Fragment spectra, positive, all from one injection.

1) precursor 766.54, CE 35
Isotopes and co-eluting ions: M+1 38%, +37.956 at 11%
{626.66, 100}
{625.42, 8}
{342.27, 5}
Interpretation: Tentative composition C43H77NO8P+. Elutes at 5347 s.

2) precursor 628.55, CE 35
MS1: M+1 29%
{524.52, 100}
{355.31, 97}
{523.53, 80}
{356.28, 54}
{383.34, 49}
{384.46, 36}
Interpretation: Tentative composition C37H74NO6+. A better scan would help confirm this. (p = 0.73). Elutes at 5338 s.

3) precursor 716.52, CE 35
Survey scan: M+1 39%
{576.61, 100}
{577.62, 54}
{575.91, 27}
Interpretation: Tentative composition C39H75NO8P+. A better scan would help confirm this. Elutes at 5357 s.

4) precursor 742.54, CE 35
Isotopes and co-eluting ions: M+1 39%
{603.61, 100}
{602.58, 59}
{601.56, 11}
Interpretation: Tentative composition C41H77NO8P+. A better scan would help confirm this. Elutes at 5306 s.

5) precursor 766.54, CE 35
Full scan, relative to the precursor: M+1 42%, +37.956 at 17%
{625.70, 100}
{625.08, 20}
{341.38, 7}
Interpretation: Tentative composition C43H77NO8P+. A better scan would help confirm this. Elutes at 5330 s.

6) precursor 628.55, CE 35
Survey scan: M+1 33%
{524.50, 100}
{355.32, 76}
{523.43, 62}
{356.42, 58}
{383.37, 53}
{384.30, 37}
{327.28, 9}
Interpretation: Tentative composition C37H74NO6+. A better scan would help confirm this. (p = 0.73). Elutes at 5361 s.

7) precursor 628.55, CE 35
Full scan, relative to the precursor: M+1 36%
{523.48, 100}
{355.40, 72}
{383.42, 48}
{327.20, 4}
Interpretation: Tentative composition C37H74NO6+. A better scan would help confirm this. (p = 0.73). Elutes at 5326 s.

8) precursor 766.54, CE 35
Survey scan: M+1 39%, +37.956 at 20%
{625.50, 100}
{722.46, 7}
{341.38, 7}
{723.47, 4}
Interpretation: Tentative composition C43H77NO8P+. A better scan would help confirm this. Elutes at 5358 s.

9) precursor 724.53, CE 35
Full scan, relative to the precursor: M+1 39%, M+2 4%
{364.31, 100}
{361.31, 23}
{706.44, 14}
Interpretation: Tentative composition C41H75NO7P+. A better scan would help confirm this. Elutes at 5367 s.

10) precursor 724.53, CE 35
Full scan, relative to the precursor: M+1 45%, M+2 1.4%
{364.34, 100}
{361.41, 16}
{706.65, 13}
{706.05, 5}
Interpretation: Tentative composition C41H75NO7P+. A better scan would help confirm this. Elutes at 5369 s.

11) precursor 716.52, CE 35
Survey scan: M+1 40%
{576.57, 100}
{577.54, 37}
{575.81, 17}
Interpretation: Ion C39H75NO8P+, likely [M+H]+ of C39H74NO8P; structure open. A better scan would help confirm this. (p = 0.72). Elutes at 5352 s.

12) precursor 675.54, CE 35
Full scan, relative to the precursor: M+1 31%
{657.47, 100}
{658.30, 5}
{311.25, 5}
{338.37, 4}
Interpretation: Tentative composition C37H76N2O6P+. Elutes at 5368 s.

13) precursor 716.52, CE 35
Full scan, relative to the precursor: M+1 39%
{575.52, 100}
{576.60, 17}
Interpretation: Tentative composition C39H75NO8P+. A better scan would help confirm this. (p = 0.70). Elutes at 5363 s.

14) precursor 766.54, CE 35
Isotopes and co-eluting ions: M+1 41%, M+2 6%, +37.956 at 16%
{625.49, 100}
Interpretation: Tentative composition C43H77NO8P+. A better scan would help confirm this. (p = 0.71). Elutes at 5334 s.

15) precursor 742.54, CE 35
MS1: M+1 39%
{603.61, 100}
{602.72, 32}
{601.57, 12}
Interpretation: Tentative composition C41H77NO8P+. A better scan would help confirm this. Elutes at 5309 s.

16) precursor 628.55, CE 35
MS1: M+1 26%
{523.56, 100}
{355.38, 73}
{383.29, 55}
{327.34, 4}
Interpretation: Ion formula C37H74NO6+; adduct and structure open. A better scan would help confirm this. Elutes at 5349 s.

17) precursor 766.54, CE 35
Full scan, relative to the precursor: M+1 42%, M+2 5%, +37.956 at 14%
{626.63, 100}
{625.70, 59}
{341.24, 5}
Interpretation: Tentative composition C43H77NO8P+. A better scan would help confirm this. Elutes at 5344 s.

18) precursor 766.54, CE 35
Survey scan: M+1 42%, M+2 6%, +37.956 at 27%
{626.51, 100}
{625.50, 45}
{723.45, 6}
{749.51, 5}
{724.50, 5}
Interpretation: Tentative composition C43H77NO8P+. A better scan would help confirm this. (p = 0.83). Elutes at 5368 s.

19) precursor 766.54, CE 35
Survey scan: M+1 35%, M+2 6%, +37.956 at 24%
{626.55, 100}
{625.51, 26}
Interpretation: Tentative composition C43H77NO8P+. (p = 0.69). Elutes at 5370 s.

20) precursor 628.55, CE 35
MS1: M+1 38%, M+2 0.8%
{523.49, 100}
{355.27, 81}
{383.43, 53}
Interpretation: Tentative composition C37H74NO6+. A better scan would help confirm this. (p = 0.73). Elutes at 5324 s.

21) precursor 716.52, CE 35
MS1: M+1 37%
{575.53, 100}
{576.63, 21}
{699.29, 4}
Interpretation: Tentative composition C39H75NO8P+. A better scan would help confirm this. (p = 0.69). Elutes at 5362 s.

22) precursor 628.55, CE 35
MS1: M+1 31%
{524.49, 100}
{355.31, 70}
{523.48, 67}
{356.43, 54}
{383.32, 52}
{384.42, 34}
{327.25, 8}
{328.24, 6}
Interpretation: Tentative composition C37H74NO6+. Elutes at 5359 s.

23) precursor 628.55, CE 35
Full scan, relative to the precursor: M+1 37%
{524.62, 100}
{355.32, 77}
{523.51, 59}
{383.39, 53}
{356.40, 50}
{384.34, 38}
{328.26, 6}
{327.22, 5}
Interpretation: Tentative composition C37H74NO6+. A better scan would help confirm this. Elutes at 5336 s.

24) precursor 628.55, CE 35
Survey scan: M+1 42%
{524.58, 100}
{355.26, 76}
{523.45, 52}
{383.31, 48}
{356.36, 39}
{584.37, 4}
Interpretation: Tentative composition C37H74NO6+. (p = 0.74). Elutes at 5334 s.

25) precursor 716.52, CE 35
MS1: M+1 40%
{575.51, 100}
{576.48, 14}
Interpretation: Tentative composition C39H75NO8P+. A better scan would help confirm this. (p = 0.70). Elutes at 5360 s.

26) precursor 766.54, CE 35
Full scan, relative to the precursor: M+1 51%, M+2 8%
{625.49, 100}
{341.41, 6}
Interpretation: Tentative composition C43H77NO8P+. A better scan would help confirm this. Elutes at 5307 s.

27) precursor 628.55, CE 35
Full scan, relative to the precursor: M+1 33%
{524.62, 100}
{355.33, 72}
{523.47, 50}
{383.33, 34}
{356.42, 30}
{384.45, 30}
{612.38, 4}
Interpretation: Tentative composition C37H74NO6+. A better scan would help confirm this. Elutes at 5362 s.

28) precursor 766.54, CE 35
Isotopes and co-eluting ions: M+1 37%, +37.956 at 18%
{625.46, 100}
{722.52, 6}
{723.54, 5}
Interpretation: Tentative composition C43H77NO8P+. A better scan would help confirm this. Elutes at 5355 s.

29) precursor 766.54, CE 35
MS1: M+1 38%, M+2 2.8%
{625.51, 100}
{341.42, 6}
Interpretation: Tentative composition C43H77NO8P+. (p = 0.75). Elutes at 5305 s.

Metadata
Listed for the study as a whole: food metagenome, blank sample
Mass spectrometer: LTQ-FT (Thermo Fisher Scientific)
This injection: food: Cheeses (processed); organism: food metagenome
Dataset: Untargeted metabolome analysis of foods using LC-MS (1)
